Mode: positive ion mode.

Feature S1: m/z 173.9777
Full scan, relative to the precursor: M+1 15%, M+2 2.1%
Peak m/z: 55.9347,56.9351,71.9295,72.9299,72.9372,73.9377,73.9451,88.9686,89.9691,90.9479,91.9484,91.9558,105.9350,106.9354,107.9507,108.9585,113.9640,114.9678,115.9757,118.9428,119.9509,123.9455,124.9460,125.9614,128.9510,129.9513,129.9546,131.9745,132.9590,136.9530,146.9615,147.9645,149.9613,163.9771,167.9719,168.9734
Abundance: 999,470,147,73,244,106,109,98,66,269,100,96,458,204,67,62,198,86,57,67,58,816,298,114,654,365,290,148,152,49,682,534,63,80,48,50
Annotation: Reads as inorganic or metal-containing ion. Retention 0.4 min. CE 40.

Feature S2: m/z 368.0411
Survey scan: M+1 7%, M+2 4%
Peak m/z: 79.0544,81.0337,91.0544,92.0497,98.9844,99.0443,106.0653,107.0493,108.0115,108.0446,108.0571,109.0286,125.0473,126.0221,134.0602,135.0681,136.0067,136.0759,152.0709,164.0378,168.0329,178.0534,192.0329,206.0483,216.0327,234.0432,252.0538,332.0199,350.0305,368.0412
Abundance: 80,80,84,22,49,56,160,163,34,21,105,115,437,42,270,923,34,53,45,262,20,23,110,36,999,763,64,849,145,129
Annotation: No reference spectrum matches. Tentative formulas, best first: C13H15NNaO8S+, score 0.34. Mass differences fit H2O to 350.0305, 2 H2O to 332.0199. Retention 0.9 min. CE 40.

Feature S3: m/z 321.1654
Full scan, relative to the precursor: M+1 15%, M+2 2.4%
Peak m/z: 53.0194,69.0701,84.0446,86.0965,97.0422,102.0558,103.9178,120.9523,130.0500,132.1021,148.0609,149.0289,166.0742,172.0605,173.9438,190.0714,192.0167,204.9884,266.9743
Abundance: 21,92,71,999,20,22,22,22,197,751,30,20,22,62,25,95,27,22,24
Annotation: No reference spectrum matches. Tentative formulas, best first: C13H25N2O7+, score 0.57. If right, neutral C13H24N2O7, [M+H]+. Under C13H25N2O7+: fragments: 190.0714 C7H12NO5+, 172.0605 C7H10NO4+, 132.1021 C6H14NO2+, 130.0500 C5H8NO3+, 86.0965 C5H12N+, 84.0446 C4H6NO+, 69.0701 C5H9+. Retention 1.2 min. CE 40.

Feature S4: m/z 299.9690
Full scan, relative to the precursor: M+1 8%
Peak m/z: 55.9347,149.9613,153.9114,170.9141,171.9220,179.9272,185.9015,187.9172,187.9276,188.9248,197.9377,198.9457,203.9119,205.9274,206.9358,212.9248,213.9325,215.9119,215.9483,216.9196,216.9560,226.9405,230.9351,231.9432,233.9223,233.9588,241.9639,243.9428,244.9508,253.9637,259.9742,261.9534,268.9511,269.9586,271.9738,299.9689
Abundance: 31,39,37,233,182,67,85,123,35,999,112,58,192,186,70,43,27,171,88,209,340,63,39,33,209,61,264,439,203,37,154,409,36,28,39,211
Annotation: Reads as inorganic or metal-containing ion. Retention 1.4 min. CE 40.

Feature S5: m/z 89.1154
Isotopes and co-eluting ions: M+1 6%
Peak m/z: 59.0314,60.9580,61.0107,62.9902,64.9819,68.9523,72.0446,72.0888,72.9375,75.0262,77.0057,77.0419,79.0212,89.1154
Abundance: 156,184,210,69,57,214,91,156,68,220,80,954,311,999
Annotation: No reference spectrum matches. No formula scored well. Mass differences fit NH3 to 72.0888. Retention 1.7 min. CE 40.

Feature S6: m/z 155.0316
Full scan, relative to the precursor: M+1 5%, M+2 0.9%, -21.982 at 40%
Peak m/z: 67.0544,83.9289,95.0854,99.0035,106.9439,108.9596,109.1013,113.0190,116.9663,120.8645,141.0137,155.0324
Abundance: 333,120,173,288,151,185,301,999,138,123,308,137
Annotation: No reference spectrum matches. No formula scored well. Retention 2.9 min. CE 40.

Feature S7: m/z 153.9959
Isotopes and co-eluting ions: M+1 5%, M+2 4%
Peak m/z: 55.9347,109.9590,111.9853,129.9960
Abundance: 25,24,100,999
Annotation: The ion is C6H4NO2S+. This ion alone may not settle the call. Retention 3.9 min. CE 40.

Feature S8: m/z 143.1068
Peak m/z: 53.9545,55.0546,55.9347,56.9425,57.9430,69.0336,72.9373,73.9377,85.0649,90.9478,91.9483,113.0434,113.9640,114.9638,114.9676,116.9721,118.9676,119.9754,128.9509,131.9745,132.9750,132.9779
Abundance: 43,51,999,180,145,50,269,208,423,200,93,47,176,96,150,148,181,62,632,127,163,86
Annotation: Best ion formula, uncertain: C8H15O2+. Some main peaks are unassigned, so the spectrum may be mixed. The spectrum may be mixed. Retention 4.4 min. CE 40.

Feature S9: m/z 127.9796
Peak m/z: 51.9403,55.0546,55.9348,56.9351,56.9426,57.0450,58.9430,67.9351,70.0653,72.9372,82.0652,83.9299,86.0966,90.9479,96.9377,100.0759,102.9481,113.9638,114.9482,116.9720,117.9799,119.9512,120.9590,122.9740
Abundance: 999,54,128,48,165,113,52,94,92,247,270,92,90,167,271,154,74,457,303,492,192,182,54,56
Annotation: Reads as inorganic or metal-containing ion. The spectrum may be mixed. Retention 4.7 min. CE 40.

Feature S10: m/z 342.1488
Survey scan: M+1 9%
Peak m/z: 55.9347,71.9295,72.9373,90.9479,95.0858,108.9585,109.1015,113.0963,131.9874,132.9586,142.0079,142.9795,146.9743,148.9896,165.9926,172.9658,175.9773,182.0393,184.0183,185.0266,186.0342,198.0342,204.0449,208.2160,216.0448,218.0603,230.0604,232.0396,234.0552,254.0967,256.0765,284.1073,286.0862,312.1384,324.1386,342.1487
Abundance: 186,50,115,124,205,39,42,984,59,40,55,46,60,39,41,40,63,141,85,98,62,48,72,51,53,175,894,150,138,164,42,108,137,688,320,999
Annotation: Best ion formula, uncertain: C15H24N3O4S+. Retention 5.4 min. CE 40.
Peak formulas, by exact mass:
- 95.0858 C7H11+
- 109.1015 C8H13+
- 113.0963 C7H13O+
- 132.9586 C3HO4S+
- 142.0079 C4H4N3OS+
- 142.9795 C5H3O3S+
- 146.9743 C4H3O4S+
- 172.9658 C4HN2O4S+
- 175.9773 C3H2N3O4S+
- 182.0393 C7H8N3OS+
- 184.0183 C6H6N3O2S+
- 185.0266 C8H9O3S+
- 198.0342 C7H8N3O2S+
- 204.0449 C6H10N3O3S+
- 216.0448 C7H10N3O3S+
- 218.0603 C7H12N3O3S+
- 230.0604 C8H12N3O3S+
- 232.0396 C7H10N3O4S+
- 234.0552 C7H12N3O4S+
- 254.0967 C11H16N3O2S+
- 284.1073 C12H18N3O3S+
- 286.0862 C11H16N3O4S+
- 312.1384 C14H22N3O3S+
- 324.1386 C15H22N3O3S+
- 342.1487 C15H24N3O4S+ (precursor)
Ranked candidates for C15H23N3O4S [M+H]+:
- 0.16 CC1(C)CC(NC(=O)CNS(=O)(=O)c2ccccc2N)CCO1
- 0.84 other

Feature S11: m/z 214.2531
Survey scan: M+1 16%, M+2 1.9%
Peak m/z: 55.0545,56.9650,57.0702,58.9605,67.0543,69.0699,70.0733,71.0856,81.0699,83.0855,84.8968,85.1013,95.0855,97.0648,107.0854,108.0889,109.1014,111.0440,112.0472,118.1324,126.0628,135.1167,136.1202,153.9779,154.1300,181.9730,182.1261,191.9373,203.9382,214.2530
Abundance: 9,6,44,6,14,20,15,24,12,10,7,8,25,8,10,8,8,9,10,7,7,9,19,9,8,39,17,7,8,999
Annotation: The ion is C14H32N+. Retention 7.6 min. CE 40.

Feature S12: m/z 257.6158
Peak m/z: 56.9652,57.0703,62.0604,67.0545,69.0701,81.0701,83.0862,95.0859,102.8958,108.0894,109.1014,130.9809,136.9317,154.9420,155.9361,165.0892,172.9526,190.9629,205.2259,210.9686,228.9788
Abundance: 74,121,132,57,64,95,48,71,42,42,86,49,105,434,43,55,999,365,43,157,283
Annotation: Reads as inorganic or metal-containing ion. The spectrum may be mixed. Retention 9.1 min. CE 40.

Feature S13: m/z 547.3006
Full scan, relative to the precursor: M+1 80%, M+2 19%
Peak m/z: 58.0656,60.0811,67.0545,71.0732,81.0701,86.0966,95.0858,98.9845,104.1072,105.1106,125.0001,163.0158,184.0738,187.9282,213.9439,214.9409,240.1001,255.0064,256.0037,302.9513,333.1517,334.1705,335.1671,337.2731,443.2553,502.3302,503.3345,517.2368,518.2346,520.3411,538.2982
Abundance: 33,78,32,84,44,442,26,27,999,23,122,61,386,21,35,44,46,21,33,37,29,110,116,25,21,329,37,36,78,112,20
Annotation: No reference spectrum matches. No formula scored well. Retention 9.4 min. CE 40.

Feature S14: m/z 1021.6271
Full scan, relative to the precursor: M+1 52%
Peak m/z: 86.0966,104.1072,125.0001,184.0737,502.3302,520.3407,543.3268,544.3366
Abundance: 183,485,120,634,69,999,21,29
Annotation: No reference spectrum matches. No formula scored well. Retention 9.4 min. CE 40.

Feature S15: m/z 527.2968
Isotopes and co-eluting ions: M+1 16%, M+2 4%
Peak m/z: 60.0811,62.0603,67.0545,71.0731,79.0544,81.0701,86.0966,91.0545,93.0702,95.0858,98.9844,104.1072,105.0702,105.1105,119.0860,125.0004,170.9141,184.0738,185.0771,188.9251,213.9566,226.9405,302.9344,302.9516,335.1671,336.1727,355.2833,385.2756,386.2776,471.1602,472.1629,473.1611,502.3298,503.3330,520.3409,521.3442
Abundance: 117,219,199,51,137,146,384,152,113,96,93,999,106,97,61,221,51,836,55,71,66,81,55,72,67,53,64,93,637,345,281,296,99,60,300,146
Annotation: The ion is C27H45NO7P+. Class: Glycerophospholipids. What was isolated is the M+1 isotope of that ion. Retention 9.4 min. CE 40.

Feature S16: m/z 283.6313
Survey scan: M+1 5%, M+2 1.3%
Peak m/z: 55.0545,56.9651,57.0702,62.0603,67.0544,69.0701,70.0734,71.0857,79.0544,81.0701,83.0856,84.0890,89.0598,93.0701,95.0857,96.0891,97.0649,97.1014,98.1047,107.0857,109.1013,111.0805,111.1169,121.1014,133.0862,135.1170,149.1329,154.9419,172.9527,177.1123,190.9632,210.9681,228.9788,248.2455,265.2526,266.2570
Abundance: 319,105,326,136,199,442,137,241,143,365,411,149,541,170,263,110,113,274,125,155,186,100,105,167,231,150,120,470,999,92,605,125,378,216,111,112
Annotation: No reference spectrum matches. No formula scored well. Retention 9.5 min. CE 40.

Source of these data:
Source: Mus musculus
Mass spectrometer: Thermo Q Exactive HF hybrid Orbitrap
Material: brown adipose tissue
Treatment: cold exposure 4 C
Time: 2 days
Genotype: wild type
Method: positive mode, BEH C18
Title: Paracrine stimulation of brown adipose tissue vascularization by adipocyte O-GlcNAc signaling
